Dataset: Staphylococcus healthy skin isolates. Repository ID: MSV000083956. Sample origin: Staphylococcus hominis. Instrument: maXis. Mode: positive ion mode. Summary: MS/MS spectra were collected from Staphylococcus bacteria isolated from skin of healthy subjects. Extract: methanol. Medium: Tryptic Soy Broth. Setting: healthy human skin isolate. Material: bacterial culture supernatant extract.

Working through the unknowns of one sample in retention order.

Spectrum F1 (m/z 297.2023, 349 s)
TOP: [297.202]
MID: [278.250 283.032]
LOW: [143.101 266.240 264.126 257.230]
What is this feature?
Ion formula C15H30NaO4+; adduct and structure open. Another ion of the same compound would help confirm this.

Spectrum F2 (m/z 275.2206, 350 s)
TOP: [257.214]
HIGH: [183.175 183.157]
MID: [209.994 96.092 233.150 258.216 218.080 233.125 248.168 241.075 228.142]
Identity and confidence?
Ion formula C15H31O4+; adduct and structure open.

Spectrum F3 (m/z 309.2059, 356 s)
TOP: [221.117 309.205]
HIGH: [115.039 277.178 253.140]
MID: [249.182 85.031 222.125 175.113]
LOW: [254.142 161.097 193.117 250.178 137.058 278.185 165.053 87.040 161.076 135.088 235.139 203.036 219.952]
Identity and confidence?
Ion C18H29O4+, likely [M+H]+ of C18H28O4; structure open. (p = 0.72).
Fragment ions: 309.205: C18H29O4+ (precursor); 277.178: C17H25O3+; 253.140: C14H21O4+; 249.182: C16H25O2+; 221.117: C13H17O3+; 175.113: C12H15O+; 165.053: C9H9O3+; 161.097: C11H13O+; 137.058: C8H9O2+; 115.039: C5H7O3+

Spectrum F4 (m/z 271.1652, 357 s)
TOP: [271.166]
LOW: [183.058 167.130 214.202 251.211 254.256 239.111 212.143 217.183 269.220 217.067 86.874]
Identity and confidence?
Tentative composition C16H24NaO2+. Another ion of the same compound would help confirm this.

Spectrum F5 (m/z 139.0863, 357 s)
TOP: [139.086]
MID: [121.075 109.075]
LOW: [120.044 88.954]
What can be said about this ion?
Ion C7H11N2O+, likely [M+H]+ of C7H10N2O; structure open. (p = 0.90).
Fragment ions: 139.086: C7H11N2O+ (precursor); 121.075: C7H9N2+; 109.075: C6H9N2+

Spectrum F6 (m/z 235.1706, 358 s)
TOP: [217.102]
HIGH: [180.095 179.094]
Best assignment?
Tentative composition C15H23O2+. A better scan would help confirm this.

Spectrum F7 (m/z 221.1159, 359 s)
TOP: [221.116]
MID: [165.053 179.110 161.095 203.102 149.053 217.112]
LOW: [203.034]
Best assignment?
Ion formula C13H17O3+; adduct and structure open. A better scan would help confirm this.

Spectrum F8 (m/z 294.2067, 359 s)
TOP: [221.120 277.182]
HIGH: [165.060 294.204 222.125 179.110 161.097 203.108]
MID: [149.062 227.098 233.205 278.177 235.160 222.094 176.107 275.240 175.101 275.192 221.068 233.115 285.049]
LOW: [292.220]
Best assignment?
Ion C17H28NO3+, likely [M+H]+ of C17H27NO3; structure open. Some main peaks are unassigned, so the spectrum may be mixed.

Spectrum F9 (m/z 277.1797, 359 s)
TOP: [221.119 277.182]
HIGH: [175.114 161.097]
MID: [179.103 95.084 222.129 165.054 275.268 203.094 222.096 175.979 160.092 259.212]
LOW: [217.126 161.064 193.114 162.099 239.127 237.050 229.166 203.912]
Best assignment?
Tentative composition C17H25O3+. (p = 0.69).
Fragment ions: 277.182: C17H25O3+ (precursor); 221.119: C13H17O3+; 165.054: C9H9O3+; 161.097: C11H13O+; 95.084: C7H11+

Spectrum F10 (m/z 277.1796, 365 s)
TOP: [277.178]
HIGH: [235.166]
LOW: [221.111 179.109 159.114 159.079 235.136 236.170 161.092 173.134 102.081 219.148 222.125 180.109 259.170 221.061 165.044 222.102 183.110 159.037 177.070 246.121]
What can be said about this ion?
Tentative composition C17H25O3+. (p = 0.78).
Fragment ions: 277.178: C17H25O3+ (precursor); 259.170: C17H23O2+; 235.166: C15H23O2+; 173.134: C13H17+; 159.079: C11H11O+

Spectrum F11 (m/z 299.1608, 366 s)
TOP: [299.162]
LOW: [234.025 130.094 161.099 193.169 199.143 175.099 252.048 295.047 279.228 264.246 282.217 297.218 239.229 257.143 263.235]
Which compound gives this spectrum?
Tentative composition C17H24NaO3+. Another ion of the same compound would help confirm this.

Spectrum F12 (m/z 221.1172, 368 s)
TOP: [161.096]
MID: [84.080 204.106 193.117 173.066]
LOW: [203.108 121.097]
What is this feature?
Losses from the precursor: C2H4O2 to 161.096. Fragments with one fitting formula: 84.080 C5H10N+.

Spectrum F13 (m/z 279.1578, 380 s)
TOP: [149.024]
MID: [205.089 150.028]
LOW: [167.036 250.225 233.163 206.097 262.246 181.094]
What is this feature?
Tentatively Dibutyl phthalate, CCCCOC(=O)c1ccccc1C(=O)OCCCC or a related isomer (C16H22O4, [M+H]+). Class: Benzene and substituted derivatives. A better scan would help confirm this. (p = 0.55).
Candidates for C16H22O4 [M+H]+, with the chance of each: Dibutyl phthalate, CCCCOC(=O)c1ccccc1C(=O)OCCCC 26%; Diisobutyl phthalate, CC(C)COC(=O)c1ccccc1C(=O)OCC(C)C 5%; Octyl hydrogen phthalate, CCCCCCCCOC(=O)c1ccccc1C(=O)O 3%; Butyl isobutyl phthalate, CCCCOC(=O)c1ccccc1C(=O)OCC(C)C 3%; not listed 63%
Fragment ions: 149.024: C8H5O3+

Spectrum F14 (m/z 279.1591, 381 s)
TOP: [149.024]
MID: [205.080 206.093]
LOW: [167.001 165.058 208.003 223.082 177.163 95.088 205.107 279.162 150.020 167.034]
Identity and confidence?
Ion C16H23O4+, likely [M+H]+ of C16H22O4; structure open. Class: Benzene and substituted derivatives. A better scan would help confirm this. (p = 0.93).
Fragment ions: 177.163: C13H21+; 149.024: C8H5O3+

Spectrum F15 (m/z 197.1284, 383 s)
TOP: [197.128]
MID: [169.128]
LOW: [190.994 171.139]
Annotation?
Ion formula C10H17N2O2+; adduct and structure open. A better scan would help confirm this.

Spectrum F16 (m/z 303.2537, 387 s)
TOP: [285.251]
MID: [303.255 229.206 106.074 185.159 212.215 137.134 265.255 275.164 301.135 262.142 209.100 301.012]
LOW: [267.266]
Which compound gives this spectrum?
Tentative composition C17H35O4+. A better scan would help confirm this. Some main peaks are unassigned, so the spectrum may be mixed.

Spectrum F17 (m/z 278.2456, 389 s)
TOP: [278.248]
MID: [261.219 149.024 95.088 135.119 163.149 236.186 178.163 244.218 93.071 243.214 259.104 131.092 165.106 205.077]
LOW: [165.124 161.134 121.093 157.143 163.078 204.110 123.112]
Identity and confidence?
Tentative composition C18H32NO+.

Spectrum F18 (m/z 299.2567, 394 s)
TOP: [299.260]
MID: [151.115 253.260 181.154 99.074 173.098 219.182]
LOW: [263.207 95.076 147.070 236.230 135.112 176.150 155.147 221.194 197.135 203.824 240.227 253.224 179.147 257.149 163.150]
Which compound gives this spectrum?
Ion formula C18H35O3+; adduct and structure open. A better scan would help confirm this.

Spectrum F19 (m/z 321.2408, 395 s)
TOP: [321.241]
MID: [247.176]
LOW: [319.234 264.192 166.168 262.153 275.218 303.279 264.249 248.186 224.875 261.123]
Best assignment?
Tentative composition C18H34NaO3+. Another ion of the same compound would help confirm this.

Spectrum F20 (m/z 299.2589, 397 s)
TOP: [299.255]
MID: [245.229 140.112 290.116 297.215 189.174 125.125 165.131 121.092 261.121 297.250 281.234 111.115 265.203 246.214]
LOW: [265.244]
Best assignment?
Tentative composition C18H35O3+. A better scan would help confirm this. Some main peaks are unassigned, so the spectrum may be mixed.

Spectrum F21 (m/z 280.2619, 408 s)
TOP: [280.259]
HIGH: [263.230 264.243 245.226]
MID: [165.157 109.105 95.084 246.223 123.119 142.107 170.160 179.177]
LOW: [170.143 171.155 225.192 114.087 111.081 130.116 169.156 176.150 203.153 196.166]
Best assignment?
Losses from the precursor: H2O + NH3 to 245.226.

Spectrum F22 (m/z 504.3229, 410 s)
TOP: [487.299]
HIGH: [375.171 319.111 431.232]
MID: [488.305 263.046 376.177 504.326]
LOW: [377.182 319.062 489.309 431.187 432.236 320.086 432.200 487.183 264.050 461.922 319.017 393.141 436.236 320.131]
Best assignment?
Tentative composition C29H47NO4P+. (p = 0.57).
Candidates for C29H43O4P [M+NH4]+, with the chance of each: CC(C)(C)c1cc2c(c(C(C)(C)C)c1)OP(=O)(O)Oc1c(cc(C(C)(C)C)cc1C(C)(C)C)C2 47%; not listed 53%
Fragment ions: 504.326: C29H47NO4P+ (precursor); 487.299: C29H44O4P+; 431.232: C25H36O4P+; 375.171: C21H28O4P+; 319.111: C17H20O4P+
